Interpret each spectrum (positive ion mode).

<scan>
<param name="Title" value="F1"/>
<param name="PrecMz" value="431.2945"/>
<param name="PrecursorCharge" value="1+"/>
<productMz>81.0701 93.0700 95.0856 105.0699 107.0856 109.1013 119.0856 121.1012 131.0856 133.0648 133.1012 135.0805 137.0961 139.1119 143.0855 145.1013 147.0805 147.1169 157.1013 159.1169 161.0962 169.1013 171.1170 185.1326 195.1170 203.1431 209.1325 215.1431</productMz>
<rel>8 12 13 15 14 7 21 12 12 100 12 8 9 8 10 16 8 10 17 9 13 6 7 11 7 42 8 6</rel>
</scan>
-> Ion C30H39O2+, likely [M+H]+ of C30H38O2; structure open. Confidence 0.79. Observed at 7.9 min.
Possible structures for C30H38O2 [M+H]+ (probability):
  0.14 CC(C=O)=CC=CC(C)=CC=CC=C(C)C=CC=C(C)C=CC1=C(C)C(=O)CCC1(C)C (in silico)
  0.86 none of these
Peaks:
  215.1431: C15H19O+
  209.1325: C16H17+
  203.1431: C14H19O+
  195.1170: C15H15+
  185.1326: C14H17+
  171.1170: C13H15+
  169.1013: C13H13+
  161.0962: C11H13O+
  159.1169: C12H15+
  157.1013: C12H13+
  147.1169: C11H15+
  147.0805: C10H11O+
  145.1013: C11H13+
  143.0855: C11H11+
  139.1119: C9H15O+
  137.0961: C9H13O+
  135.0805: C9H11O+
  133.1012: C10H13+
  133.0648: C9H9O+
  131.0856: C10H11+
  121.1012: C9H13+
  119.0856: C9H11+
  109.1013: C8H13+
  107.0856: C8H11+
  105.0699: C8H9+
  95.0856: C7H11+
  93.0700: C7H9+
  81.0701: C6H9+

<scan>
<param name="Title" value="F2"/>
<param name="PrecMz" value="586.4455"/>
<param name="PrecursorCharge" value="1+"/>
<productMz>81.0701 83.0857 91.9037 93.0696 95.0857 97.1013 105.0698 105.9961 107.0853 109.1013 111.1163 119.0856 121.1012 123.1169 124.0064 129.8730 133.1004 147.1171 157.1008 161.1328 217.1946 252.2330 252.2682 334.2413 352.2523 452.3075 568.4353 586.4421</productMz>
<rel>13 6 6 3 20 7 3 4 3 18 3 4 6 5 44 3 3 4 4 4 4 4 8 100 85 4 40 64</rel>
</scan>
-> Mass differences fit H2O to 568.4353. By mass alone: 121.1012 C9H13+, 109.1013 C8H13+, 97.1013 C7H13+, 95.0857 C7H11+, 83.0857 C6H11+, 81.0701 C6H9+. No formula scored well. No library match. Observed at 7.9 min.

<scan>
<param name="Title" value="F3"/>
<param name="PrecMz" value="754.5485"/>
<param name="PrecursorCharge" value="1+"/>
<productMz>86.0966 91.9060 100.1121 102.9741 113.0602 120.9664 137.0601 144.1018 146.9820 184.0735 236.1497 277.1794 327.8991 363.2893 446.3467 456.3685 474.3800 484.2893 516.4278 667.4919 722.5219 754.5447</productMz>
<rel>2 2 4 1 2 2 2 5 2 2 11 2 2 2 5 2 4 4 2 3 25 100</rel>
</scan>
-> Mass differences fit CH4O to 722.5219. Tentative formulas, best first: C42H76NO10+ (score 0.66, explains 85%). If right, neutral C42H75NO10, [M+H]+. If C42H76NO10+: main product ions: 722.5219 C41H72NO9+, 516.4278 C29H58NO6+, 484.2893 C25H42NO8+, 474.3800 C26H52NO6+, 456.3685 C26H50NO5+, 446.3467 C24H48NO6+, 363.2893 C23H39O3+, 277.1794 C17H25O3+, 236.1497 C10H22NO5+, 144.1018 C7H14NO2+, 137.0601 C8H9O2+, 113.0602 C6H9O2+, 100.1121 C6H14N+, 86.0966 C5H12N+. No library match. Observed at 8.0 min.

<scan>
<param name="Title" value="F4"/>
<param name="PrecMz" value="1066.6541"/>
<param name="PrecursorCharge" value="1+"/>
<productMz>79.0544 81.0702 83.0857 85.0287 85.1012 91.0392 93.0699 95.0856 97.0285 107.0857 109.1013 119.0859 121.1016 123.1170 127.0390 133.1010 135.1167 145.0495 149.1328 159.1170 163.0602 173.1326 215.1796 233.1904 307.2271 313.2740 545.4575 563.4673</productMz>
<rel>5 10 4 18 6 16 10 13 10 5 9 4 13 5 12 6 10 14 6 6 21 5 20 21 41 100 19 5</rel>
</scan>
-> By mass alone: 159.1170 C12H15+, 149.1328 C11H17+, 135.1167 C10H15+, 133.1010 C10H13+, 121.1016 C9H13+, 109.1013 C8H13+, 97.0285 C5H5O2+, 95.0856 C7H11+, 93.0699 C7H9+, 91.0392 C3H7O3+, 85.1012 C6H13+, 85.0287 C4H5O2+, 81.0702 C6H9+. No formula scored well. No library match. Observed at 8.1 min.

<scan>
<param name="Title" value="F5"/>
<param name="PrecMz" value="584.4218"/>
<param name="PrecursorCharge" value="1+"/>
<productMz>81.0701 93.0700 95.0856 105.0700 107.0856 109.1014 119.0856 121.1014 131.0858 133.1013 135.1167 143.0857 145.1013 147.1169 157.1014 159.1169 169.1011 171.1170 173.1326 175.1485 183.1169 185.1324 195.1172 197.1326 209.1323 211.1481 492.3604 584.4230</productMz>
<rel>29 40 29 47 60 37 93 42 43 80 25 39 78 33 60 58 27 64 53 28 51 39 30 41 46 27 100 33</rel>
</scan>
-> Ion formula probably C40H55O3+. What was isolated is the M+1 isotope of that ion. Confidence 0.70. Observed at 8.1 min.

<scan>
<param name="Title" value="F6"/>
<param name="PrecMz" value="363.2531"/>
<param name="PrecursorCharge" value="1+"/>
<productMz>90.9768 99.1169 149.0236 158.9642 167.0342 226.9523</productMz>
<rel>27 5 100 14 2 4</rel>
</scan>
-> [M+H]+ of C22H34O4; a weak lead is Diheptyl phthalate, CCCCCCCOC(=O)c1ccccc1C(=O)OCCCCCCC or something close to it. Confidence 0.56. Observed at 8.1 min.
Possible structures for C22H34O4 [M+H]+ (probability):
  0.56 Diheptyl phthalate, CCCCCCCOC(=O)c1ccccc1C(=O)OCCCCCCC
  0.12 Diisoheptyl phthalate, CC(C)CCCCOC(=O)c1ccccc1C(=O)OCCCCC(C)C
  0.04 bis(2-ethylpentyl) benzene-1,2-dicarboxylate, CCCC(CC)COC(=O)c1ccccc1C(=O)OCC(CC)CCC
  0.03 bis(2,4-dimethylpentan-3-yl) benzene-1,2-dicarboxylate, CC(C)C(OC(=O)c1ccccc1C(=O)OC(C(C)C)C(C)C)C(C)C
  0.25 none of these
Peaks:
  149.0236: C8H5O3+
  99.1169: C7H15+

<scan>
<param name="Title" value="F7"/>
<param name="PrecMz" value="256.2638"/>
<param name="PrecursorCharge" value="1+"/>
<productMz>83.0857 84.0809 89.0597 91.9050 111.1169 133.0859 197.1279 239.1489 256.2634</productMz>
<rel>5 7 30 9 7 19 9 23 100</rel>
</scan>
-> Ion formula probably C16H34NO+. Observed at 8.2 min.

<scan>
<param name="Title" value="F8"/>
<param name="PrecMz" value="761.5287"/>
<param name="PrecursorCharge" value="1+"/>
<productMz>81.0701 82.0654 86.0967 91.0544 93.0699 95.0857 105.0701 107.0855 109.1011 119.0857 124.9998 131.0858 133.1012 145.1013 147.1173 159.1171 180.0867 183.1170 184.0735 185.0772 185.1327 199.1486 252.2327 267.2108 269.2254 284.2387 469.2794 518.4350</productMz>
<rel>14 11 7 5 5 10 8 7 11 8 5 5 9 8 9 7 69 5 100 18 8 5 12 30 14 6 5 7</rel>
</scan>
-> By mass alone: 159.1171 C12H15+, 147.1173 C11H15+, 145.1013 C11H13+, 133.1012 C10H13+, 131.0858 C10H11+, 119.0857 C9H11+, 109.1011 C8H13+, 107.0855 C8H11+, 105.0701 C8H9+, 95.0857 C7H11+, 93.0699 C7H9+, 86.0967 C5H12N+, 82.0654 C5H8N+, 81.0701 C6H9+. No formula scored well. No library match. Observed at 8.2 min.

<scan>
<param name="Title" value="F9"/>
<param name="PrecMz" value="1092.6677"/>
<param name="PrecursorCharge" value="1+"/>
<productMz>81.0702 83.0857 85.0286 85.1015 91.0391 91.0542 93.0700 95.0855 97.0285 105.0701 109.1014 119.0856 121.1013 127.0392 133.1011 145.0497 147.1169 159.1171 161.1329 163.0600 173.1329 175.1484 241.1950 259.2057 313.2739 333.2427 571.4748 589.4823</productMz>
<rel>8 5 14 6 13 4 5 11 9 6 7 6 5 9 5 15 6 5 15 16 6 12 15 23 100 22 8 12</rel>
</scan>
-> By mass alone: 173.1329 C13H17+, 161.1329 C12H17+, 159.1171 C12H15+, 147.1169 C11H15+, 133.1011 C10H13+, 127.0392 C6H7O3+, 119.0856 C9H11+, 109.1014 C8H13+, 105.0701 C8H9+, 97.0285 C5H5O2+, 95.0855 C7H11+, 91.0391 C3H7O3+, 85.1015 C6H13+, 85.0286 C4H5O2+, 81.0702 C6H9+. No formula scored well. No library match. Observed at 8.4 min.

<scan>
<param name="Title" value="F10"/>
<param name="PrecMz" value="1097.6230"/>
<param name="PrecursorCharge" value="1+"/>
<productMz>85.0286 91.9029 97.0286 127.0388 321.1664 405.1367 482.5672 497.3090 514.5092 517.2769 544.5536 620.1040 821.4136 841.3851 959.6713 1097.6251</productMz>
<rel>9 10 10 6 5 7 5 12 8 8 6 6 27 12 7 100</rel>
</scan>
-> By mass alone: 97.0286 C5H5O2+, 85.0286 C4H5O2+. No formula scored well. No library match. Observed at 8.4 min.

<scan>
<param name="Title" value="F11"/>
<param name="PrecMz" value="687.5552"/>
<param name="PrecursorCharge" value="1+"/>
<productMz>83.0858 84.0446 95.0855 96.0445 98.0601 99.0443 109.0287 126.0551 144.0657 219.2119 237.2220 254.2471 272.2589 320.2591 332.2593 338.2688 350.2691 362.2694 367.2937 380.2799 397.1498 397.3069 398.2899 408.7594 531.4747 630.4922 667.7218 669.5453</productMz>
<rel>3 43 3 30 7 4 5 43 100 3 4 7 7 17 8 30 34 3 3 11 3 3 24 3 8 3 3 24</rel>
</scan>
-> Ion C38H75N2O8+, likely [M+H]+ of C38H74N2O8; structure open. Confidence 0.82. Observed at 8.4 min.
Possible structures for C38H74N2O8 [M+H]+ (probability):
  0.06 CC(C)CCCCCCCCCCC(O)CC(=O)NC1C(O)OC(CO)C(O)C1NC(=O)CC(O)CCCCCCCCCCC(C)C (in silico)
  0.05 CCCCCCCCCCCCCC(O)CC(=O)NC1C(O)OC(CO)C(O)C1NC(=O)CC(O)CCCCCCCCCCCCC (in silico)
  0.89 none of these
Peaks:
  669.5453: C38H73N2O7+ (loss of H2O)
  531.4747: C30H63N2O5+
  398.2899: C22H40NO5+
  350.2691: C21H36NO3+
  338.2688: C20H36NO3+
  332.2593: C21H34NO2+
  320.2591: C20H34NO2+
  272.2589: C16H34NO2+
  254.2471: C16H32NO+
  237.2220: C16H29O+
  144.0657: C6H10NO3+
  126.0551: C6H8NO2+
  109.0287: C6H5O2+
  98.0601: C5H8NO+
  96.0445: C5H6NO+
  84.0446: C4H6NO+

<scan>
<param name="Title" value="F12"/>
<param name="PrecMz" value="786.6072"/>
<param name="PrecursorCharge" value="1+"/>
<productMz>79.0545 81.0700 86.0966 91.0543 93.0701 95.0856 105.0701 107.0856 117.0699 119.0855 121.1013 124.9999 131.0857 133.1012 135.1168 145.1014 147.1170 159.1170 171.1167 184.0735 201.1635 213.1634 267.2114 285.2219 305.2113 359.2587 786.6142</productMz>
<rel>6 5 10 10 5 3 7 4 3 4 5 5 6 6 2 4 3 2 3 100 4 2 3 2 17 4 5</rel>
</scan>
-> By mass alone: 133.1012 C10H13+, 131.0857 C10H11+, 105.0701 C8H9+, 93.0701 C7H9+, 91.0543 C7H7+, 86.0966 C5H12N+, 81.0700 C6H9+, 79.0545 C6H7+. No formula scored well. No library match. Observed at 8.5 min.

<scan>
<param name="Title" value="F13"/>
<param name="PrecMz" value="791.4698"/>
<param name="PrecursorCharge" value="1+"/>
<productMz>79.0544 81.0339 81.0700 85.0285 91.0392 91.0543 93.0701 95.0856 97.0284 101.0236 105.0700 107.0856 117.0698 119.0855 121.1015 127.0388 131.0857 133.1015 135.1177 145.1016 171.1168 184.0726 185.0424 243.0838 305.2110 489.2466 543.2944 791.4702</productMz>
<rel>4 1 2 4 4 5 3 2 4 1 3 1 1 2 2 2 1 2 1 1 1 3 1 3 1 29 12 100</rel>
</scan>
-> By mass alone: 171.1168 C13H15+, 133.1015 C10H13+, 121.1015 C9H13+, 119.0855 C9H11+, 105.0700 C8H9+, 95.0856 C7H11+, 93.0701 C7H9+, 91.0543 C7H7+, 91.0392 C3H7O3+, 85.0285 C4H5O2+, 81.0700 C6H9+, 79.0544 C6H7+. Possible markers: 91.0543 (benzyl or tropylium). No formula scored well. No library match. Observed at 8.5 min.

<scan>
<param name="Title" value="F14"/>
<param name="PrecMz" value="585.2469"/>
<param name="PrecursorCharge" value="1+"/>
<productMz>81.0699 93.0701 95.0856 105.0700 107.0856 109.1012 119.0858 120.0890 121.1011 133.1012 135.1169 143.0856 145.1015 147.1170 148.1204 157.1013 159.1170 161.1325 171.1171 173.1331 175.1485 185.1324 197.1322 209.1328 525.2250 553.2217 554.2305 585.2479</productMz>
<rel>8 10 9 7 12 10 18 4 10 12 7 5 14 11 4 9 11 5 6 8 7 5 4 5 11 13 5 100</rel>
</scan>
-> Mass differences fit CH4O to 553.2217, C2H4O2 to 525.2250. By mass alone: 173.1331 C13H17+, 171.1171 C13H15+, 161.1325 C12H17+, 159.1170 C12H15+, 157.1013 C12H13+, 147.1170 C11H15+, 145.1015 C11H13+, 143.0856 C11H11+, 135.1169 C10H15+, 133.1012 C10H13+, 121.1011 C9H13+, 119.0858 C9H11+, 109.1012 C8H13+, 107.0856 C8H11+, 105.0700 C8H9+, 95.0856 C7H11+, 93.0701 C7H9+, 81.0699 C6H9+. Tentative formulas, best first: C35H37O8+ (score 0.15, explains 100%). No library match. Observed at 8.6 min.

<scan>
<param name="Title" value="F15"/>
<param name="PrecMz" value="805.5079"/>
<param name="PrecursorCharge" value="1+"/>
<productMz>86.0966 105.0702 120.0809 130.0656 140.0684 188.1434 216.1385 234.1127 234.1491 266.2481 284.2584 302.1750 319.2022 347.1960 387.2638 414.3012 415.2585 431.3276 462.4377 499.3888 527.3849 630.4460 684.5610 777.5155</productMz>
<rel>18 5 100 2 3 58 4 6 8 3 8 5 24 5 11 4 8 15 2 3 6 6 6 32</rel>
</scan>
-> Ion formula probably C46H69N4O8+. Confidence 0.64. Observed at 8.6 min.
Peaks:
  777.5155: C45H69N4O7+ (loss of CO)
  630.4460: C36H60N3O6+
  527.3849: C32H51N2O4+
  431.3276: C26H43N2O3+
  415.2585: C24H35N2O4+
  387.2638: C23H35N2O3+
  347.1960: C19H27N2O4+
  319.2022: C18H27N2O3+
  302.1750: C18H24NO3+
  284.2584: C17H34NO2+
  234.1491: C14H20NO2+
  234.1127: C13H16NO3+
  216.1385: C14H18NO+
  188.1434: C13H18N+
  120.0809: C8H10N+
  105.0702: C8H9+
  86.0966: C5H12N+

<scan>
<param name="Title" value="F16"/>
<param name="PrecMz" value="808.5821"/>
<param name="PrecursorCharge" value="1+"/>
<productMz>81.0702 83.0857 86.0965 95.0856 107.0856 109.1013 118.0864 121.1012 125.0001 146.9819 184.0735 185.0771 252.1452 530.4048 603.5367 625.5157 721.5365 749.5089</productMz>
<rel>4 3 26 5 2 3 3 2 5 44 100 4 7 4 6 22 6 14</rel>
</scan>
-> Ion formula probably C44H84NNaO8P+. A better scan would help confirm this. Confidence 0.73. Observed at 8.7 min.
Peaks:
  749.5089: C41H75NaO8P+ (loss of C3H9N)
  603.5367: C39H71O4+
  146.9819: C2H5NaO4P+
  95.0856: C7H11+
  86.0965: C5H12N+
  81.0702: C6H9+

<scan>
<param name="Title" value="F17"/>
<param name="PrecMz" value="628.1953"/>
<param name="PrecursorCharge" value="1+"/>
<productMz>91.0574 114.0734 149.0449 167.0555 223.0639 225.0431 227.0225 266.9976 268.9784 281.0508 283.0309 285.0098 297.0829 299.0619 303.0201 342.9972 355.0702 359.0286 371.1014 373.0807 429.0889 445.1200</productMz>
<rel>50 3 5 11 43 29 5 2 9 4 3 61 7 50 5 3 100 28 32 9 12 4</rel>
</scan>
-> Likely siloxane background ion. Confidence 0.95. Observed at 8.7 min.

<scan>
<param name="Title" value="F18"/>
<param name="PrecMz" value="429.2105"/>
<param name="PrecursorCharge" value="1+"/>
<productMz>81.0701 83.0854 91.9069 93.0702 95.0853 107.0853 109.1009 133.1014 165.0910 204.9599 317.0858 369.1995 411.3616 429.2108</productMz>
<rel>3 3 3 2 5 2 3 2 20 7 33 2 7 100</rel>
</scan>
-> Ion formula probably C20H38NaO4S2+. Confidence 0.51. Observed at 8.7 min.
Peaks:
  429.2108: C20H38NaO4S2+ (precursor)
  317.0858: C12H22NaO4S2+
  204.9599: C4H6NaO4S2+
  165.0910: C10H13O2+
  133.1014: C10H13+
  109.1009: C8H13+
  107.0853: C8H11+
  95.0853: C7H11+
  93.0702: C7H9+
  83.0854: C6H11+
  81.0701: C6H9+

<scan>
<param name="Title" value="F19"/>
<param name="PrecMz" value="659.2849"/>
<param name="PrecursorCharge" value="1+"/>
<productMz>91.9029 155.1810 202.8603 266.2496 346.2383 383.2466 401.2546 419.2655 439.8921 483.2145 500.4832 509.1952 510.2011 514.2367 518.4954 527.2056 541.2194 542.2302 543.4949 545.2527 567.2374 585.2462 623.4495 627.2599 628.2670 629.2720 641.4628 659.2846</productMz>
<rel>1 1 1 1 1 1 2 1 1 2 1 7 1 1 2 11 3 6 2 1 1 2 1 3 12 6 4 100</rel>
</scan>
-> Ion formula probably C37H40N4NaO6+. Confidence 0.72. Observed at 8.7 min.
Possible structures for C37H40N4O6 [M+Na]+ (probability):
  0.19 C=CC1=C(C)C2=CC3=NC(=C(CC(=O)OC)C4=NC(=CC5=NC(=CC1=N2)C(C)=C5CC)C(C)=C4C(=O)OC)C(CCC(=O)OC)C3C
  0.19 C=Cc1c2[nH]c(c1C)C=C1NC(=C3c4[nH]c(c(C)c4C(=O)C3C(=O)OC)C=c3[nH]c(c(C=O)c3CC)=C2)C(CCC(=O)OCC)C1C
  0.62 none of these
Peaks:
  659.2846: C37H40N4NaO6+ (precursor)
  628.2670: C36H37N4NaO5+•
  627.2599: C36H36N4NaO5+ (loss of CH4O)
  585.2462: C34H34N4NaO4+ (loss of C3H6O2)
  527.2056: C31H28N4NaO3+
  346.2383: C21H32NO3+

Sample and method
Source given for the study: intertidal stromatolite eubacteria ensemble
Instrument: Q Exactive
Preparation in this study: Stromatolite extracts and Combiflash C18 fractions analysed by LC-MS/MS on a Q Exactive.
Sample metadata: material: stromatolite; setting: intertidal pool; flag: 3
Study: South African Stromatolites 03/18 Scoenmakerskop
